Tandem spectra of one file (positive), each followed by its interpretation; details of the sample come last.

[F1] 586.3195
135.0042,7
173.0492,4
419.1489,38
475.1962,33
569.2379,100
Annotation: The ion is C36H44NO6+. This scan alone may not settle the call. Much of the strong signal is not assigned to this ion. Observed at 5.2 min.

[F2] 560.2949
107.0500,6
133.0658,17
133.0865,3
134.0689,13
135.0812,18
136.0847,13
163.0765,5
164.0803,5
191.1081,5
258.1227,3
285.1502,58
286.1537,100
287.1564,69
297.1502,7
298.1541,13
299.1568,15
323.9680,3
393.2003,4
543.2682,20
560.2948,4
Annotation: Ion formula probably C34H40NO6+. The selected precursor is its M+2 isotope peak. Observed at 5.2 min.

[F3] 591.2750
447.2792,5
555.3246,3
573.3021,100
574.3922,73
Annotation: Ion formula probably C36H40NaO6+. Another ion of the same compound would help confirm this. Much of the strong signal is not assigned to this ion. Observed at 5.4 min.

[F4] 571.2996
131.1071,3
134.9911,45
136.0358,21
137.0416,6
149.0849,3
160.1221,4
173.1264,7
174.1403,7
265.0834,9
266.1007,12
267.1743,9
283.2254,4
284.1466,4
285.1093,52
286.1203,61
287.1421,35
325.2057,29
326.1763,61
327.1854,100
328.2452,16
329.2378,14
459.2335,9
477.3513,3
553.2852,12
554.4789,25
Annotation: Ion formula probably C36H41O6+. The selected precursor is its M+2 isotope peak. Observed at 5.4 min.

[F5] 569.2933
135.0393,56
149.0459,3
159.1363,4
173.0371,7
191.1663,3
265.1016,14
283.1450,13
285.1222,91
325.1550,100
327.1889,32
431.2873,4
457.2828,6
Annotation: Ion formula probably C36H41O6+. This scan alone may not settle the call. Much of the strong signal is not assigned to this ion. Observed at 5.4 min.

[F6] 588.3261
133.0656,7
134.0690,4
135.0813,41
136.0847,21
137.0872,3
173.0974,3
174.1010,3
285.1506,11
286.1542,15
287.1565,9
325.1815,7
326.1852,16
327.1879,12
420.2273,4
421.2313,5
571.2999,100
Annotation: Ion formula probably C36H44NO6+. The selected precursor is its M+2 isotope peak. Observed at 5.5 min.

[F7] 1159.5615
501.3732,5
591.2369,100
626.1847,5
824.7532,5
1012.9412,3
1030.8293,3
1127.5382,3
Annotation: The ion is C72H80NaO12+. Another ion of the same compound would help confirm this. Much of the strong signal is not assigned to this ion. Observed at 5.5 min.

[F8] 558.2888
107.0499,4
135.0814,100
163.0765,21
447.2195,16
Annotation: Formula candidates: C34H40NO6+, score 0.54. Under C34H40NO6+: assigned ions: 447.2195 C28H31O5+, 163.0765 C10H11O2+, 135.0814 C9H11O+, 107.0499 C7H7O+. Observed at 5.5 min.

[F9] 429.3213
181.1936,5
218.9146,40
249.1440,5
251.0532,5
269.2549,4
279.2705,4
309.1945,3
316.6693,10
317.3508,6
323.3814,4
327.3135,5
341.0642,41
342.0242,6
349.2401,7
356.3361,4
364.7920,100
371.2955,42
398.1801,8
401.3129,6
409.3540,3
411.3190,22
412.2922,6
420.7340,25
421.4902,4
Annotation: Ion formula probably C22H46NaO6+. Another ion of the same compound would help confirm this. Much of the strong signal is not assigned to this ion. Observed at 5.6 min.

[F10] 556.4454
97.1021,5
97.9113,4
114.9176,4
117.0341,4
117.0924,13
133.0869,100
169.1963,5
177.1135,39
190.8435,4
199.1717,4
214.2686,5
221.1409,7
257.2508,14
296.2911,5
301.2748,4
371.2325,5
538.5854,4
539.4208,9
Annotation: Tentatively Octaethylene glycol monododecyl ether, CCCCCCCCCCCCOCCOCCOCCOCCOCCOCCOCCOCCO or a related isomer (C28H58O9, [M+NH4]+). Class: Organooxygen compounds. Confidence 0.68. Observed at 5.6 min.
Structure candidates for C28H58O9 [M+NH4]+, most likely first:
- 68% Octaethylene glycol monododecyl ether, CCCCCCCCCCCCOCCOCCOCCOCCOCCOCCOCCOCCO
- 32% not listed
Assigned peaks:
- 539.4208: C28H59O9+
- 301.2748: C18H37O3+
- 177.1135: C8H17O4+
- 169.1963: C12H25+
- 133.0869: C6H13O3+
- 117.0924: C6H13O2+
- 97.1021: C7H13+

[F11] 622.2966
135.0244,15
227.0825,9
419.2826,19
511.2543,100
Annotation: The ion is C36H45ClNO6+. This scan alone may not settle the call. Much of the strong signal is not assigned to this ion. Observed at 5.7 min.

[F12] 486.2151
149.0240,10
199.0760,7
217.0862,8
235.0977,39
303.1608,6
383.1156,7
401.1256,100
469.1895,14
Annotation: C26H32NO8+; most likely C26H28O8 as [M+NH4]+. No structure assigned. Confidence 0.77. Observed at 5.7 min.
Structure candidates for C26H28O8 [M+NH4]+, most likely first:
- 17% CC1(C)COC(=O)c2cccc(c2)C(=O)OCC(C)(C)COC(=O)c2cccc(c2)C(=O)OC1
- 16% CC1(C)COC(=O)c2ccc(cc2)C(=O)OCC(C)(C)COC(=O)c2ccc(cc2)C(=O)OC1
- 15% O=C1OCCCCCOC(=O)c2ccc(cc2)C(=O)OCCCCCOC(=O)c2ccc1cc2
- 4% CC1(C)COC(=O)c2ccccc2C(=O)OCC(C)(C)COC(=O)c2ccccc2C(=O)OC1
- 48% not listed
Assigned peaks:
- 469.1895: C26H29O8+
- 401.1256: C21H21O8+
- 383.1156: C21H19O7+
- 303.1608: C18H23O4+
- 235.0977: C13H15O4+
- 199.0760: C13H11O2+
- 149.0240: C8H5O3+

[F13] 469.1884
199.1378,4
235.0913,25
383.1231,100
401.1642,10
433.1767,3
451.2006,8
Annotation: Ion formula probably C26H29O8+. This scan alone may not settle the call. Much of the strong signal is not assigned to this ion. Observed at 5.8 min.

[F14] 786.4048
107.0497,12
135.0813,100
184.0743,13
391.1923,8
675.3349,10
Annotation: Fragments with one fitting formula: 135.0813 C9H11O+, 107.0497 C7H7O+. Observed at 6.0 min.

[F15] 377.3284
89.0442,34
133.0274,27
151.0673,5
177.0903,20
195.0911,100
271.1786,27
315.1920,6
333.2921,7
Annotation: The ion is C21H45O5+. This scan alone may not settle the call. Much of the strong signal is not assigned to this ion. Observed at 6.2 min.

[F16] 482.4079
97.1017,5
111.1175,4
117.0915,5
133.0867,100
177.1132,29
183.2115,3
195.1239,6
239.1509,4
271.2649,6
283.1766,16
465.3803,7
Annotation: C25H56NO7+; most likely C25H52O7 as [M+NH4]+. No structure assigned. Confidence 0.87. Observed at 6.2 min.
Structure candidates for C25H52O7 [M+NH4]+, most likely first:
- 15% CCCCCCCCCCCCCOCCOCCOCCOCCOCCOCCO
- 8% CCCCCCCCCCCC(C)OCCOCCOCCOCCOCCOCCO (in silico)
- 77% not listed
Assigned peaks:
- 465.3803: C25H53O7+
- 283.1766: C12H27O7+
- 239.1509: C10H23O6+
- 195.1239: C8H19O5+
- 117.0915: C6H13O2+
- 97.1017: C7H13+

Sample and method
Source: Homo sapiens
Mass spectrometer: LTQ Orbitrap Velos
Sample: material: cells; strain: HEK293T; treatment: viral protein NSP7 plasmid; time: 48 h
Project: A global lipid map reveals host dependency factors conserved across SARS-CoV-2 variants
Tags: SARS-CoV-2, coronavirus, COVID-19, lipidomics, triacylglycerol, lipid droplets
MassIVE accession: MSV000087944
